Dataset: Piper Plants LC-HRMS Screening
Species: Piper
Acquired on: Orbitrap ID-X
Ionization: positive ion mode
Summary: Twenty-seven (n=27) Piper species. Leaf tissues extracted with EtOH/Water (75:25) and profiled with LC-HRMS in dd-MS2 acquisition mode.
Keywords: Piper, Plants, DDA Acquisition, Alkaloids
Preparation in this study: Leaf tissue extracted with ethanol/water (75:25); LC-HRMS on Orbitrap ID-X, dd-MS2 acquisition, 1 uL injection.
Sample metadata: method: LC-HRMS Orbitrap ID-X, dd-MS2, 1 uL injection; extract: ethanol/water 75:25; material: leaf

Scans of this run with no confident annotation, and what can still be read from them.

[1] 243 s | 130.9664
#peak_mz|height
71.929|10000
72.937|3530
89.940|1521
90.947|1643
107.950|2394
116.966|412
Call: Likely inorganic or metal-containing ion.

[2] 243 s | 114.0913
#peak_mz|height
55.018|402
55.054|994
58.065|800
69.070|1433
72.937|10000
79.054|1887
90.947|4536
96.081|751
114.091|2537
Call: The ion is C6H12NO+. Some main peaks are unassigned, so the spectrum may be mixed.

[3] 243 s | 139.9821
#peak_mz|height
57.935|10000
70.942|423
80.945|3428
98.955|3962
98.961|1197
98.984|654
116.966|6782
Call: Likely inorganic or metal-containing ion.

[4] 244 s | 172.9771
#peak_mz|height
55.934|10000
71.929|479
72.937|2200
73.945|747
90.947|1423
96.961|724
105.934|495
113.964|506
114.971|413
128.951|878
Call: Likely inorganic or metal-containing ion.

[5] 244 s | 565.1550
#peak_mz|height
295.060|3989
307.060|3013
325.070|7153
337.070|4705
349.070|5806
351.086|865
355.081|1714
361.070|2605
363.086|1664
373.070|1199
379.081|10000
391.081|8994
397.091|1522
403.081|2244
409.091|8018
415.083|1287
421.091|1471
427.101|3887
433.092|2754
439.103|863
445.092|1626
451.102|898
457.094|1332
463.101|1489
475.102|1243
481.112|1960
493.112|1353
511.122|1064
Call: The ion is C26H29O14+. Likely class: Flavonoids.
Fragment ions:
511.122 C26H23O11+ (loss of 3 H2O)
493.112 C26H21O10+ (loss of H8O4)
481.112 C25H21O10+ (loss of CH8O4)
475.102 C26H19O9+ (loss of H10O5)
463.101 C25H19O9+
451.102 C24H19O9+
445.092 C25H17O8+
439.103 C23H19O9+
433.092 C24H17O8+
427.101 C22H19O9+
421.091 C23H17O8+
403.081 C23H15O7+
397.091 C21H17O8+
355.081 C19H15O7+
351.086 C20H15O6+
337.070 C19H13O6+
325.070 C18H13O6+
307.060 C18H11O5+
295.060 C17H11O5+

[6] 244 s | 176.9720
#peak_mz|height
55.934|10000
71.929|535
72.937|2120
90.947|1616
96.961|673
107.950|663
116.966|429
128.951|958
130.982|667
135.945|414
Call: Likely inorganic or metal-containing ion.

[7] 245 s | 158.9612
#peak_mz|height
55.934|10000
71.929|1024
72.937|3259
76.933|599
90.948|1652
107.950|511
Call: Likely inorganic or metal-containing ion.

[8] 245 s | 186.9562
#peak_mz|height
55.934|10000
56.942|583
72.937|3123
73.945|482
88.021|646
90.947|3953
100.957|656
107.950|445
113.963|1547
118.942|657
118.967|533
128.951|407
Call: Likely inorganic or metal-containing ion.

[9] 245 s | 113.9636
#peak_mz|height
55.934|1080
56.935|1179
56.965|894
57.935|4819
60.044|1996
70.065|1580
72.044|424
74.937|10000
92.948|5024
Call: Likely inorganic or metal-containing ion.

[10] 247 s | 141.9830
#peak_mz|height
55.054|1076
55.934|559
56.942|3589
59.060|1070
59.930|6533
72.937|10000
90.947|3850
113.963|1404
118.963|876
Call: Likely inorganic or metal-containing ion.

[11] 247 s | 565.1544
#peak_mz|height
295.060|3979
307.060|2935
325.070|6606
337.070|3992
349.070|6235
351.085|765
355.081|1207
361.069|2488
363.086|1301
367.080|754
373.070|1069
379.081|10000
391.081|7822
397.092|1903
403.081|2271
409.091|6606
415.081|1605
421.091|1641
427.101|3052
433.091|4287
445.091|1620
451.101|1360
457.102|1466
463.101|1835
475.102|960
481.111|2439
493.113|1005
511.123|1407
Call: The ion is C26H29O14+. Likely class: Flavonoids.
Fragment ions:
511.123 C26H23O11+ (loss of 3 H2O)
493.113 C26H21O10+ (loss of H8O4)
481.111 C25H21O10+ (loss of CH8O4)
475.102 C26H19O9+ (loss of H10O5)
463.101 C25H19O9+
451.101 C24H19O9+
445.091 C25H17O8+
433.091 C24H17O8+
427.101 C22H19O9+
421.091 C23H17O8+
415.081 C24H15O7+
403.081 C23H15O7+
397.092 C21H17O8+
367.080 C20H15O7+
355.081 C19H15O7+
351.085 C20H15O6+
337.070 C19H13O6+
325.070 C18H13O6+
307.060 C18H11O5+
295.060 C17H11O5+

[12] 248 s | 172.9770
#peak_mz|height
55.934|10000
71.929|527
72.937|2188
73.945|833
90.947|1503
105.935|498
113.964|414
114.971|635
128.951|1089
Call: Likely inorganic or metal-containing ion.

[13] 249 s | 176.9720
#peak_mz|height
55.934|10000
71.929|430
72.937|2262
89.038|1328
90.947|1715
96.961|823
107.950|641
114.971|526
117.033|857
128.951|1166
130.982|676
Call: Likely inorganic or metal-containing ion.

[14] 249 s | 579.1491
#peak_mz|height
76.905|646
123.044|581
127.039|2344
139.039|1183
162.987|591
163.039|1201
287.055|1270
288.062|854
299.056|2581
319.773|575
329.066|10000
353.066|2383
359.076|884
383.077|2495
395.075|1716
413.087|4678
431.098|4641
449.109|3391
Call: C30H27O12+; most likely C30H26O12 as [M+H]+. No structure assigned. Likely class: Flavonoids.
Fragment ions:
431.098 C21H19O10+
413.087 C21H17O9+
395.075 C21H15O8+
359.076 C18H15O8+
353.066 C19H13O7+
329.066 C17H13O7+
287.055 C15H11O6+
163.039 C9H7O3+
162.987 C4H3O7+
139.039 C7H7O3+
127.039 C6H7O3+
123.044 C7H7O2+
Chance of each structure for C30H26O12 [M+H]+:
O=C(C=Cc1ccccc1)OC1C(c2c(O)cc3oc(-c4ccc(O)c(O)c4)cc(=O)c3c2O)OC(CO)C(O)C1O (in silico), p=7%
O=C(C=Cc1ccccc1)OC1C(c2c(O)cc(O)c3c(=O)cc(-c4ccc(O)c(O)c4)oc23)OC(CO)C(O)C1O (in silico), p=6%
not listed, p=87%

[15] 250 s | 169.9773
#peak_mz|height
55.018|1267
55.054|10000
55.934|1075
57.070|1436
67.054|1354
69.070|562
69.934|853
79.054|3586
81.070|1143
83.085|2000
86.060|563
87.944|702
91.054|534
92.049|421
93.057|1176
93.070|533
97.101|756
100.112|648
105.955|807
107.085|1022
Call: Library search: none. Formula: undetermined.
